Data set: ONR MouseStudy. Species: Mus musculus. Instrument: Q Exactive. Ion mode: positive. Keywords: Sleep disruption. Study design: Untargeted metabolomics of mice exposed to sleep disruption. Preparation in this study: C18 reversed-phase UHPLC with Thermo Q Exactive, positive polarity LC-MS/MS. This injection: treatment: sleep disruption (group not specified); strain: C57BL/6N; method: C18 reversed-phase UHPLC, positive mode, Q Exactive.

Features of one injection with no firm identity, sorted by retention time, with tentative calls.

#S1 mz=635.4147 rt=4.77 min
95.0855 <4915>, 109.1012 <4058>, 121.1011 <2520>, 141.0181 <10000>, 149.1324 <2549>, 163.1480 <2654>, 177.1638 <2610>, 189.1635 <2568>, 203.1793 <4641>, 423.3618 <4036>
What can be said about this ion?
Likely formula C36H58O9 ([M+H]+, ion C36H59O9+). Confidence 0.89.
Chance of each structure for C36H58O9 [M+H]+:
  soyasapogenol B 3-O-beta-glucuronide, CC1(C)CC(O)C2(C)CCC3(C)C(=CCC4C5(C)CCC(OC6OC(C(=O)O)C(O)C(O)C6O)C(C)(CO)C5CCC43C)C2C1: 0.17
  not listed: 0.83
Annotated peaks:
  423.3618 = C30H47O+
  203.1793 = C15H23+
  189.1635 = C14H21+
  177.1638 = C13H21+
  163.1480 = C12H19+
  149.1324 = C11H17+
  141.0181 = C6H5O4+
  121.1011 = C9H13+
  109.1012 = C8H13+
  95.0855 = C7H11+

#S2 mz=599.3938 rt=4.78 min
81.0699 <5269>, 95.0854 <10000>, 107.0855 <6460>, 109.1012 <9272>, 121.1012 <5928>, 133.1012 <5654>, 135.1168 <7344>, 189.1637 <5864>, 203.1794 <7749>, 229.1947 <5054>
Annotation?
Tentatively soyasapogenol B 3-O-beta-glucuronide, CC1(C)CC(O)C2(C)CCC3(C)C(=CCC4C5(C)CCC(OC6OC(C(=O)O)C(O)C(O)C6O)C(C)(CO)C5CCC43C)C2C1 or a related isomer (C36H58O9, [M+H-2H2O]+). Confidence 0.50.
Chance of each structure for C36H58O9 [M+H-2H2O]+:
  soyasapogenol B 3-O-beta-glucuronide, CC1(C)CC(O)C2(C)CCC3(C)C(=CCC4C5(C)CCC(OC6OC(C(=O)O)C(O)C(O)C6O)C(C)(CO)C5CCC43C)C2C1: 0.24
  not listed: 0.76
Annotated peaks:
  229.1947 = C17H25+
  203.1794 = C15H23+
  189.1637 = C14H21+
  135.1168 = C10H15+
  133.1012 = C10H13+
  121.1012 = C9H13+
  109.1012 = C8H13+
  107.0855 = C8H11+
  95.0854 = C7H11+
  81.0699 = C6H9+

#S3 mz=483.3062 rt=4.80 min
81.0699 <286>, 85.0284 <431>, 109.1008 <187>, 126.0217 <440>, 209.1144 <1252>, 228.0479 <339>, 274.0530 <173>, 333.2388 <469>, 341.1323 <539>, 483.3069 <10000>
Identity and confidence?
Likely formula C28H44O5 ([M+Na]+, ion C28H44NaO5+). A better scan would help confirm this. Confidence 0.83.
Annotated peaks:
  483.3069 = C28H44NaO5+ precursor
  333.2388 = C19H34NaO3+ (loss of C9H10O2)
  209.1144 = C10H18NaO3+
  109.1008 = C8H13+
  85.0284 = C4H5O2+
  81.0699 = C6H9+

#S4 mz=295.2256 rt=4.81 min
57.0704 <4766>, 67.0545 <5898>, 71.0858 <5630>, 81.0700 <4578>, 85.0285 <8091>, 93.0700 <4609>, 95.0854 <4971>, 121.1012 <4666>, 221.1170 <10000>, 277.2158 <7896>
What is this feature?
Likely formula C18H30O3 ([M+H]+, ion C18H31O3+). A better scan would help confirm this. Confidence 0.71.
Annotated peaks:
  277.2158 = C18H29O2+ (loss of H2O)
  121.1012 = C9H13+ (loss of C9H18O3)
  95.0854 = C7H11+
  93.0700 = C7H9+
  85.0285 = C4H5O2+
  81.0700 = C6H9+
  71.0858 = C5H11+
  67.0545 = C5H7+
  57.0704 = C4H9+

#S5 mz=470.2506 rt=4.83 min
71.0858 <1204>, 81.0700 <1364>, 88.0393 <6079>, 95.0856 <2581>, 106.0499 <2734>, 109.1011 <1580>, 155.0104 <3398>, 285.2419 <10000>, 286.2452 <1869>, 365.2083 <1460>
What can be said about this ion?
Probably LPS 14:0, C20H40NO9P, as [M+H]+. Confidence 0.86.
Annotated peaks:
  365.2083 = C17H34O6P+ (loss of C3H7NO3)
  285.2419 = C17H33O3+ (loss of C3H8NO6P)
  155.0104 = C3H8O5P+
  109.1011 = C8H13+
  106.0499 = C3H8NO3+
  95.0856 = C7H11+
  88.0393 = C3H6NO2+
  81.0700 = C6H9+
  71.0858 = C5H11+

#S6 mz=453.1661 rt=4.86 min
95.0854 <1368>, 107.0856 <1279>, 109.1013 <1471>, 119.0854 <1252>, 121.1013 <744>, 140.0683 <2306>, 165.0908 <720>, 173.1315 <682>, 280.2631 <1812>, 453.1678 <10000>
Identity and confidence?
Small ions: 173.1315 C13H17+, 121.1013 C9H13+, 119.0854 C9H11+, 109.1013 C8H13+, 107.0856 C8H11+, 95.0854 C7H11+.

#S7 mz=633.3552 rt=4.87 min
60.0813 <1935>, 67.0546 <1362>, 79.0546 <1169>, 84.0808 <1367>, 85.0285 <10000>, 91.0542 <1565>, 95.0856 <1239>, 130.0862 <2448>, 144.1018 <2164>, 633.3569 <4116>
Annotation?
Small ions: 130.0862 C6H12NO2+, 95.0856 C7H11+, 91.0542 C7H7+, 85.0285 C4H5O2+, 84.0808 C5H10N+, 79.0546 C6H7+, 67.0546 C5H7+, 60.0813 C3H10N+. Often a marker: 91.0542 (benzyl or tropylium), 85.0285 (the acylcarnitine marker); isomers are possible.

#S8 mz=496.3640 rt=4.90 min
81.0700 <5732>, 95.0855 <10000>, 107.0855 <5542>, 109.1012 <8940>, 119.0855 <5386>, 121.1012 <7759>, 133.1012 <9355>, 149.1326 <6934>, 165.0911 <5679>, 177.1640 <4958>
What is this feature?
Best ion formula, uncertain: C28H50NO6+. Confidence 0.59.
Annotated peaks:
  177.1640 = C13H21+
  165.0911 = C10H13O2+
  149.1326 = C11H17+
  133.1012 = C10H13+
  121.1012 = C9H13+
  119.0855 = C9H11+
  109.1012 = C8H13+
  107.0855 = C8H11+
  95.0855 = C7H11+
  81.0700 = C6H9+

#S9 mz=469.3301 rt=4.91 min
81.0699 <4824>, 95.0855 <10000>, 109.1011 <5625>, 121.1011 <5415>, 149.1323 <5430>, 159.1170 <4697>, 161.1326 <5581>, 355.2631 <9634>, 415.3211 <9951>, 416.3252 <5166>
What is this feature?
Small ions: 161.1326 C12H17+, 159.1170 C12H15+, 149.1323 C11H17+, 121.1011 C9H13+, 109.1011 C8H13+, 95.0855 C7H11+, 81.0699 C6H9+.

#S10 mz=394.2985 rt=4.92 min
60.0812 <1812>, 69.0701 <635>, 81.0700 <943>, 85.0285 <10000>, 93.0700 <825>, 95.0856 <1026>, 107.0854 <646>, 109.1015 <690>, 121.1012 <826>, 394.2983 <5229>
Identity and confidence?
Small ions: 121.1012 C9H13+, 109.1015 C8H13+, 107.0854 C8H11+, 95.0856 C7H11+, 93.0700 C7H9+, 85.0285 C4H5O2+, 81.0700 C6H9+, 69.0701 C5H9+, 60.0812 C3H10N+. Often a marker: 85.0285 (the acylcarnitine marker); isomers are possible. Formula candidates: C20H44NO4S+ 0.21.

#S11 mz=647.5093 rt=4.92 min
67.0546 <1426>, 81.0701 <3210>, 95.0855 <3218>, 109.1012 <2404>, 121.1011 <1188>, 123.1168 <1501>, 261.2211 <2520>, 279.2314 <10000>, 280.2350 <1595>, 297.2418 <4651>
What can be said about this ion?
Best ion formula, uncertain: C36H71O9+. Another ion of the same compound would help confirm this. Confidence 0.80.
Annotated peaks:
  297.2418 = C18H33O3+
  279.2314 = C18H31O2+
  261.2211 = C18H29O+
  123.1168 = C9H15+
  121.1011 = C9H13+
  109.1012 = C8H13+
  95.0855 = C7H11+
  81.0701 = C6H9+
  67.0546 = C5H7+

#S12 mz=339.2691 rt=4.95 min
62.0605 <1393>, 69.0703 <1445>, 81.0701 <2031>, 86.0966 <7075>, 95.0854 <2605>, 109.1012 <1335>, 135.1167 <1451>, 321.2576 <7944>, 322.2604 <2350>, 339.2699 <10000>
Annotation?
Precursor loses H2O to 321.2576. Small ions: 135.1167 C10H15+, 109.1012 C8H13+, 95.0854 C7H11+, 86.0966 C5H12N+, 81.0701 C6H9+, 69.0703 C5H9+, 62.0605 C2H8NO+. Often a marker: 86.0966 (leucine or isoleucine immonium); isomers are possible.

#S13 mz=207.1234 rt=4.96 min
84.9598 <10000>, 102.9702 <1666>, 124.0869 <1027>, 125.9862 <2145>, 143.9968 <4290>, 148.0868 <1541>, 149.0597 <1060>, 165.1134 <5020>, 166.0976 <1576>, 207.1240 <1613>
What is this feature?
Ion formula C10H15N4O+; adduct and structure open. A better scan would help confirm this. Much of the strong signal is not assigned to this ion.

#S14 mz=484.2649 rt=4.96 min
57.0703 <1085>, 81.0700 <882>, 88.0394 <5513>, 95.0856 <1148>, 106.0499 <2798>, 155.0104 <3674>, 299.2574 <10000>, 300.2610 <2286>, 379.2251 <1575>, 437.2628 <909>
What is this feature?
Tentatively the lipid LPS 15:0 (C21H42NO9P, [M+H]+). Confidence 0.66.
Annotated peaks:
  379.2251 = C18H36O6P+ (loss of C3H7NO3)
  299.2574 = C18H35O3+ (loss of C3H8NO6P)
  155.0104 = C3H8O5P+
  106.0499 = C3H8NO3+
  95.0856 = C7H11+
  88.0394 = C3H6NO2+
  81.0700 = C6H9+
  57.0703 = C4H9+

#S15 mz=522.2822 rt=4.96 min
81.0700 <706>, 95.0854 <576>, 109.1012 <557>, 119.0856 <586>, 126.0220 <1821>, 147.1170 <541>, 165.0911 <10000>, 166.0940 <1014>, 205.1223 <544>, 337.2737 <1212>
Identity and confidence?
Best ion formula, uncertain: C22H46NNaO9P+. Another ion of the same compound would help confirm this. Confidence 0.53.
Annotated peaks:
  337.2737 = C21H37O3+ (loss of CH9NNaO6P)
  205.1223 = C13H17O2+
  165.0911 = C10H13O2+
  147.1170 = C11H15+
  119.0856 = C9H11+
  109.1012 = C8H13+
  95.0854 = C7H11+
  81.0700 = C6H9+

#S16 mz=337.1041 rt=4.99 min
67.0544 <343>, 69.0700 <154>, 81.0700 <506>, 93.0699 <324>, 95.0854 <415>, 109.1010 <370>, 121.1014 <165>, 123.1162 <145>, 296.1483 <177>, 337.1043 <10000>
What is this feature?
Likely formula C18H18O5 ([M+Na]+, ion C18H18NaO5+). Confidence 0.74.
Annotated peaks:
  337.1043 = C18H18NaO5+ precursor
  121.1014 = C9H13+
  109.1010 = C8H13+
  95.0854 = C7H11+
  93.0699 = C7H9+
  81.0700 = C6H9+
  69.0700 = C5H9+
  67.0544 = C5H7+

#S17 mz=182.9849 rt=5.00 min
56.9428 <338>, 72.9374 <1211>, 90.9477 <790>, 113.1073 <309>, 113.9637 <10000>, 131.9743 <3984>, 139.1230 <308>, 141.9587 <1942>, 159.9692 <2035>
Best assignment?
Likely inorganic or metal-containing ion. Confidence 0.80.

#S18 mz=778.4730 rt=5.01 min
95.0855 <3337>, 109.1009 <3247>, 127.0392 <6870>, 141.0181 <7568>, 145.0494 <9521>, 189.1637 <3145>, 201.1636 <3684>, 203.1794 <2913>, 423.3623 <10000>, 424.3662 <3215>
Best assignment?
Best ion formula, uncertain: C42H68NO12+. Confidence 0.67.
Annotated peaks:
  423.3623 = C30H47O+
  203.1794 = C15H23+
  201.1636 = C15H21+
  189.1637 = C14H21+
  145.0494 = C6H9O4+
  141.0181 = C6H5O4+
  127.0392 = C6H7O3+
  109.1009 = C8H13+
  95.0855 = C7H11+

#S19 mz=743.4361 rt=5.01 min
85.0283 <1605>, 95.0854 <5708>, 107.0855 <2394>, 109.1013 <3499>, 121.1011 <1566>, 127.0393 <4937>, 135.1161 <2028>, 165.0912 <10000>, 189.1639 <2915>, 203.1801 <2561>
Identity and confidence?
Formula candidates: C42H63O11+ 0.64. If right, neutral C42H62O11, [M+H]+. Under C42H63O11+: fragment formulas: 203.1801 C15H23+, 189.1639 C14H21+, 165.0912 C10H13O2+, 135.1161 C10H15+, 127.0393 C6H7O3+, 121.1011 C9H13+, 109.1013 C8H13+, 107.0855 C8H11+, 95.0854 C7H11+, 85.0283 C4H5O2+.

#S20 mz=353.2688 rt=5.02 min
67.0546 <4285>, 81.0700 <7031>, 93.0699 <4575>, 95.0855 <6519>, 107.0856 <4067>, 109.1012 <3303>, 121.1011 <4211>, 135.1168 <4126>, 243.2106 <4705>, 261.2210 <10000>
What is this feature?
Tentatively the lipid MG 18:3 (C21H36O4, [M+H]+). Confidence 0.57.
Annotated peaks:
  261.2210 = C18H29O+ (loss of C3H8O3)
  243.2106 = C18H27+ (loss of C3H10O4)
  135.1168 = C10H15+
  121.1011 = C9H13+
  109.1012 = C8H13+
  107.0856 = C8H11+
  95.0855 = C7H11+
  93.0699 = C7H9+
  81.0700 = C6H9+
  67.0546 = C5H7+

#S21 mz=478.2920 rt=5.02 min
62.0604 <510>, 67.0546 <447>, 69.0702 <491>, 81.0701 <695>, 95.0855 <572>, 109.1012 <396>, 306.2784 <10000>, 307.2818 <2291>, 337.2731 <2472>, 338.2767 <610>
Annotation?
Tentatively GP-NAE 18:2, CCCCCC=CCC=CCCCCCCCC(=O)NCCOP(=O)(O)OCC(O)CO or a related isomer (C23H44NO7P, [M+H]+). Confidence 0.57.
Chance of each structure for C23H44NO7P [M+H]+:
  GP-NAE 18:2, CCCCCC=CCC=CCCCCCCCC(=O)NCCOP(=O)(O)OCC(O)CO: 0.57
  not listed: 0.43
Annotated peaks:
  337.2731 = C21H37O3+ (loss of C2H8NO4P)
  306.2784 = C20H36NO+ (loss of C3H9O6P)
  95.0855 = C7H11+
  81.0701 = C6H9+
  69.0702 = C5H9+
  67.0546 = C5H7+
  62.0604 = C2H8NO+

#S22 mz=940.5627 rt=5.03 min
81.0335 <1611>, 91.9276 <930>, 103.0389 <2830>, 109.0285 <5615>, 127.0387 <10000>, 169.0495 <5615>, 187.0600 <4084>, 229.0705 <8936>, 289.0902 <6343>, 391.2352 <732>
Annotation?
Likely formula C49H78O16 ([M+NH4]+, ion C49H82NO16+). Confidence 0.77.
Annotated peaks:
  289.0902 = C12H17O8+
  229.0705 = C10H13O6+
  187.0600 = C8H11O5+
  169.0495 = C8H9O4+
  127.0387 = C6H7O3+
  109.0285 = C6H5O2+
  103.0389 = C4H7O3+
  81.0335 = C5H5O+

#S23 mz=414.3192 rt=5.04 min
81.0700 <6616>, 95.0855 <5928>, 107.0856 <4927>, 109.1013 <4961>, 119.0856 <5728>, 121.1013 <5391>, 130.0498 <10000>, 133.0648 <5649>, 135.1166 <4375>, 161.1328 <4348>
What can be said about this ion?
Best ion formula, uncertain: C23H44NO5+. A better scan would help confirm this. Confidence 0.79.
Annotated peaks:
  161.1328 = C12H17+
  135.1166 = C10H15+
  133.0648 = C9H9O+
  130.0498 = C5H8NO3+
  121.1013 = C9H13+
  119.0856 = C9H11+
  109.1013 = C8H13+
  107.0856 = C8H11+
  95.0855 = C7H11+
  81.0700 = C6H9+

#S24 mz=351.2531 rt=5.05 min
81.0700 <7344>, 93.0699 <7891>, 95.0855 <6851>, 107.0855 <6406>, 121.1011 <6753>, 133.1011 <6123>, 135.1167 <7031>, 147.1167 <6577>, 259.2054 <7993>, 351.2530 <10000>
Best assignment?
Tentatively the lipid MG 18:4 (C21H34O4, [M+H]+). Confidence 0.68.
Annotated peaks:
  351.2530 = C21H35O4+ precursor
  259.2054 = C18H27O+ (loss of C3H8O3)
  147.1167 = C11H15+
  135.1167 = C10H15+
  133.1011 = C10H13+
  121.1011 = C9H13+
  107.0855 = C8H11+
  95.0855 = C7H11+
  93.0699 = C7H9+
  81.0700 = C6H9+

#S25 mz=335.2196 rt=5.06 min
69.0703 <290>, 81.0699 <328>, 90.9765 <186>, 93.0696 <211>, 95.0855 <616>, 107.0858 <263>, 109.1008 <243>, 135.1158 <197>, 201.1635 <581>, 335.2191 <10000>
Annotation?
Small ions: 109.1008 C8H13+, 107.0858 C8H11+, 95.0855 C7H11+, 93.0696 C7H9+, 81.0699 C6H9+, 69.0703 C5H9+. Formula candidates: C20H31O4+ 0.23; C18H32NaO4+ 0.08.

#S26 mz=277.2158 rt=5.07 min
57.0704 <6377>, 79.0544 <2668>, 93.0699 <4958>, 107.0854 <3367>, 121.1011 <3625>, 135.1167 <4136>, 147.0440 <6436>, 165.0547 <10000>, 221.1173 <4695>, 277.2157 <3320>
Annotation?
Ion formula C18H29O2+; adduct and structure open. Confidence 0.99.
Annotated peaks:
  277.2157 = C18H29O2+ precursor
  135.1167 = C10H15+ (loss of C8H14O2)
  121.1011 = C9H13+ (loss of C9H16O2)
  107.0854 = C8H11+ (loss of C10H18O2)
  93.0699 = C7H9+ (loss of C11H20O2)
  79.0544 = C6H7+ (loss of C12H22O2)
  57.0704 = C4H9+

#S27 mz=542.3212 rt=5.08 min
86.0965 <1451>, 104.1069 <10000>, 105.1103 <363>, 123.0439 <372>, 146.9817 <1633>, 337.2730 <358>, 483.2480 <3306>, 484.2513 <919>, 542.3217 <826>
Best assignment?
Likely formula C26H50NO7P ([M+Na]+, ion C26H50NNaO7P+). Likely class: Glycerophospholipids. Confidence 0.96.
Annotated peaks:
  542.3217 = C26H50NNaO7P+ precursor
  483.2480 = C23H41NaO7P+ (loss of C3H9N)
  146.9817 = C2H5NaO4P+
  104.1069 = C5H14NO+
  86.0965 = C5H12N+

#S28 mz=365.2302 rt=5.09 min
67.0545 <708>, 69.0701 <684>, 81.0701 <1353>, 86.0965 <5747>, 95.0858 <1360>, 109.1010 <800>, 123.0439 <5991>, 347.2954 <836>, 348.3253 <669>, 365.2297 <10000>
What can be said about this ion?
Small ions: 109.1010 C8H13+, 95.0858 C7H11+, 86.0965 C5H12N+, 81.0701 C6H9+, 69.0701 C5H9+, 67.0545 C5H7+. Often a marker: 86.0965 (leucine or isoleucine immonium); isomers are possible.

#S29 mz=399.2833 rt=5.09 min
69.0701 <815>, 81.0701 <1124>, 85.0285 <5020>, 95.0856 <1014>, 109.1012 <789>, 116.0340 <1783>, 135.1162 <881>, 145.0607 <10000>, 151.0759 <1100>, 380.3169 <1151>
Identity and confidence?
Best ion formula, uncertain: C21H39N2O5+. Another ion of the same compound would help confirm this. Confidence 0.55.
Annotated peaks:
  151.0759 = C9H11O2+
  145.0607 = C5H9N2O3+
  135.1162 = C10H15+
  116.0340 = C4H6NO3+
  109.1012 = C8H13+
  95.0856 = C7H11+
  85.0285 = C4H5O2+
  81.0701 = C6H9+
  69.0701 = C5H9+

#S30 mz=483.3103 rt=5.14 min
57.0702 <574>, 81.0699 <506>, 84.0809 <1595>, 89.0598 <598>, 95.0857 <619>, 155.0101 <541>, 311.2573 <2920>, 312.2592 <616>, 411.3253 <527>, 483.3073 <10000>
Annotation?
Small ions: 95.0857 C7H11+, 89.0598 C4H9O2+, 84.0809 C5H10N+, 81.0699 C6H9+, 57.0702 C4H9+. Often a marker: 89.0598 (polyethylene glycol unit), 84.0809 (lysine or pipecolate immonium); isomers are possible.

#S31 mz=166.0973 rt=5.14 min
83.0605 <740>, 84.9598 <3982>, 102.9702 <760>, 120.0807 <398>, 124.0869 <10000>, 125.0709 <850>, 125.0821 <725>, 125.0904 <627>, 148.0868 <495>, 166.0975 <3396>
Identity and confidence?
Likely formula C8H11N3O ([M+H]+, ion C8H12N3O+). Confidence 0.87.
Chance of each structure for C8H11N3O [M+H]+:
  N-(2,4-diaminophenyl)acetamide, CC(=O)Nc1ccc(N)cc1N: 0.08
  CC(=O)Nc1cnc(C)nc1C (in silico): 0.05
  N-(2,5-dimethylpyrimidin-4-yl)acetamide, CC(=O)Nc1nc(C)ncc1C (in silico): 0.03
  not listed: 0.84
Annotated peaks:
  166.0975 = C8H12N3O+ precursor
  148.0868 = C8H10N3+ (loss of H2O)
  125.0709 = C6H9N2O+ (loss of C2H3N)
  124.0869 = C6H10N3+ (loss of C2H2O)
  83.0605 = C4H7N2+ (loss of C4H5NO)

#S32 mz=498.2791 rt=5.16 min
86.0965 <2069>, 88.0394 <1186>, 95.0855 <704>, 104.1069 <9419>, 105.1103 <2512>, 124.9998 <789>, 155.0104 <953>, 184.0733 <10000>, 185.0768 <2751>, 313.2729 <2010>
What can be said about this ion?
Tentatively the lipid LPS 16:0 (C22H44NO9P, [M+H]+). A better scan would help confirm this. Confidence 0.56.
Annotated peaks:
  313.2729 = C19H37O3+ (loss of C3H8NO6P)
  184.0733 = C5H15NO4P+
  155.0104 = C3H8O5P+
  124.9998 = C2H6O4P+
  104.1069 = C5H14NO+
  95.0855 = C7H11+
  88.0394 = C3H6NO2+
  86.0965 = C5H12N+
